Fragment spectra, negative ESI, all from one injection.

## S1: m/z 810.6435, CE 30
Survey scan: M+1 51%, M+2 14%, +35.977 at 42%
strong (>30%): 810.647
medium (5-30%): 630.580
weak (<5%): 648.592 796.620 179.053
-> Probably HexCer 41:2;O3, C47H89NO9, as [M-H]-. Estimated probability 0.85. Retention 105 s.
Peak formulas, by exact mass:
- m/z 630.580 C41H76NO3-
- m/z 648.592 C41H78NO4-
- m/z 796.620 C46H86NO9-
- m/z 810.647 C47H88NO9- precursor

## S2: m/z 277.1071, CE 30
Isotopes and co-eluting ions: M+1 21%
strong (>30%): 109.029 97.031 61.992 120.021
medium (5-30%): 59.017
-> Ion formula probably C15H17O5-. Estimated probability 0.83. Retention 105 s.
Peak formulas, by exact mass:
- m/z 97.031 C5H5O2-
- m/z 109.029 C6H5O2-

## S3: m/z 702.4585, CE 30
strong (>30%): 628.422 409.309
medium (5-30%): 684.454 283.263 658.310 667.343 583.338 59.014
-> Ion formula probably C40H64NO9-. Estimated probability 0.72. The spectrum may be mixed. Retention 105 s.
Chance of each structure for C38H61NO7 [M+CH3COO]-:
- CCC=CCC=CCC=CCC=CCC=CCC=CCC=CCCCCCC(=O)OCC(O)COC(OCC[N+](C)(C)C)C(=O)[O-] 48%
- none of these 52%
Peak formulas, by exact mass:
- m/z 59.014 C2H3O2-
- m/z 283.263 C18H35O2-
- m/z 409.309 C28H41O2-
- m/z 628.422 C37H58NO7-
- m/z 684.454 C40H62NO8-

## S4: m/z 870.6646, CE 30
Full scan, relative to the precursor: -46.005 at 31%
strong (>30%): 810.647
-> Ion formula probably C49H92NO11-. Estimated probability 0.72. Retention 105 s.
Peak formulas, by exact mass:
- m/z 810.647 C47H88NO9-

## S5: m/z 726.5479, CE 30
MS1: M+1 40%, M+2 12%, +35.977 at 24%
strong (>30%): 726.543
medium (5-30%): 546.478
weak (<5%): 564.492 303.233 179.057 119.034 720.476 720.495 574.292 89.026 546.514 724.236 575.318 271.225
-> Probably HexCer 35:2;O3, C41H77NO9, as [M-H]-. Estimated probability 0.89. Retention 106 s.
Peak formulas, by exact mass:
- m/z 89.026 C3H5O3-
- m/z 119.034 C4H7O4-
- m/z 179.057 C6H11O6-
- m/z 271.225 C16H31O3-
- m/z 303.233 C20H31O2-
- m/z 546.478 C31H64NO6-
- m/z 546.514 C32H68NO5-
- m/z 726.543 C41H76NO9- precursor

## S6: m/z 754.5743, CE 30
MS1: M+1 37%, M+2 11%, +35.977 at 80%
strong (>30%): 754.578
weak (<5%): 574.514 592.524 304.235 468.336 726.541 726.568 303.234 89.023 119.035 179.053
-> Probably HexCer 37:2;O3, C43H81NO9, as [M-H]-. Estimated probability 0.87. Retention 106 s.
Peak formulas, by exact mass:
- m/z 89.023 C3H5O3-
- m/z 119.035 C4H7O4-
- m/z 303.234 C20H31O2-
- m/z 468.336 C26H46NO6-
- m/z 574.514 C37H68NO3-
- m/z 592.524 C37H70NO4-
- m/z 754.578 C43H80NO9- precursor

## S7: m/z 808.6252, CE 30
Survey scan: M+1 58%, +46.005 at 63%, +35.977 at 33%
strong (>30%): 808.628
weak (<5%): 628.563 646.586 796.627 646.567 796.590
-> Probably HexCer 41:3;O3, C47H87NO9, as [M-H]-. Estimated probability 0.88. Retention 106 s.
Peak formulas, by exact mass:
- m/z 628.563 C41H74NO3-
- m/z 646.586 C45H76NO-
- m/z 808.628 C47H86NO9- precursor

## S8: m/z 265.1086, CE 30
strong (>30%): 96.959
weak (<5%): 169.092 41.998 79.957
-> Ion C11H21O5S-, likely [M-H]- of C11H22O5S; structure open. Likely class: Organic sulfuric acids and derivatives. This scan alone may not settle the call. Estimated probability 0.91. The spectrum may be mixed. Retention 107 s.
Chance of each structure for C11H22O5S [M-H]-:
- 3-oxoundecyl hydrogen sulfate, CCCCCCCCC(=O)CCOS(=O)(=O)O 12%
- none of these 88%
Peak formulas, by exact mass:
- m/z 96.959 HO4S-

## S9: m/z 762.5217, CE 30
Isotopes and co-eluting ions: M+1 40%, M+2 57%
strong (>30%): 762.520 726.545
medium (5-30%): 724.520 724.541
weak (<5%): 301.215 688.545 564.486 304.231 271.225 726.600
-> A weak lead: HexCer 35:2;O3, C41H77NO9, [M+Cl]-. This ion alone may not settle the call. Estimated probability 0.52. Retention 107 s.
Peak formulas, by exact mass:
- m/z 271.225 C16H31O3-
- m/z 301.215 C20H29O2-
- m/z 724.520 C38H75ClNO9-
- m/z 726.545 C41H76NO9-
- m/z 762.520 C41H77ClNO9- precursor

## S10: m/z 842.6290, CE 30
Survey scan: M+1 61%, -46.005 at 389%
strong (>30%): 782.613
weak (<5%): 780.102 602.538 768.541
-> Ion formula probably C47H88NO11-. This scan alone may not settle the call. Estimated probability 0.81. Retention 107 s.
Peak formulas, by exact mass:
- m/z 782.613 C45H84NO9-

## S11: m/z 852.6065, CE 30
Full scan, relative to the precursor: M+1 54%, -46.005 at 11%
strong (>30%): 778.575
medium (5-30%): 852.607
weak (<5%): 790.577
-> Ion formula probably C48H87NO9P-. Estimated probability 0.78. Retention 107 s.

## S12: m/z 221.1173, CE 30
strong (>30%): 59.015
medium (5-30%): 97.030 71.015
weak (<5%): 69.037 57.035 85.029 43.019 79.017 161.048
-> Ion C13H17O3-, likely [M-H]- of C13H18O3; structure open. Estimated probability 0.77. The spectrum may be mixed. Retention 108 s.
Peak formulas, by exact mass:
- m/z 59.015 C2H3O2-
- m/z 71.015 C3H3O2-
- m/z 97.030 C5H5O2-

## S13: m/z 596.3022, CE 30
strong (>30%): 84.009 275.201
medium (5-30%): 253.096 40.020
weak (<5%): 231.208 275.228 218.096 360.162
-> Small ions: 84.009 C3H2NO2-, 40.020 C2H2N-. Retention 108 s.

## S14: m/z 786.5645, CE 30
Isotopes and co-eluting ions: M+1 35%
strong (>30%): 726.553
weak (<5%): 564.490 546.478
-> Probably HexCer 36:2;O3, C42H79NO9, as [M+HCOO]-. This scan alone may not settle the call. Estimated probability 0.77. Retention 108 s.
Peak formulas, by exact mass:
- m/z 726.553 C41H76NO9-

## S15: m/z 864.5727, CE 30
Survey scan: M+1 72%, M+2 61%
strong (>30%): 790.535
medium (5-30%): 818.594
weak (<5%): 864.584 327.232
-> Probably PC 38:6, C46H80NO8P, as [M+CH3COO]-. Estimated probability 0.83. Retention 109 s.
Peak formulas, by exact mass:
- m/z 790.535 C45H77NO8P-
- m/z 864.584 C48H83NO10P- precursor

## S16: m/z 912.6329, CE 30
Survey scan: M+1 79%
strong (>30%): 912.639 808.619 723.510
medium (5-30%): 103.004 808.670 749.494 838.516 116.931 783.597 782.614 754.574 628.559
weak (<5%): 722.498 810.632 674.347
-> Ion formula probably C50H91NO11P-. This ion alone may not settle the call. Estimated probability 0.61. Retention 109 s.
Peak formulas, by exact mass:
- m/z 103.004 C3H3O4-
- m/z 722.498 C37H73NO10P-
- m/z 749.494 C39H74O11P-
- m/z 808.619 C47H87NO7P-
- m/z 808.670 C48H90NO8-
- m/z 912.639 C50H91NO11P- precursor

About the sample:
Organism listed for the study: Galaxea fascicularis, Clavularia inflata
Acquired on: ABI Sciex 6600 TripleTOF
Sample metadata: time: 72 h; method: HILIC, negative mode; material: whole coral holobiont; treatment: heat stress (33 °C); chromatography: HILIC; ACQUITY UPLC BEH Amide (100 x 2.1mm,1.7um)
Title: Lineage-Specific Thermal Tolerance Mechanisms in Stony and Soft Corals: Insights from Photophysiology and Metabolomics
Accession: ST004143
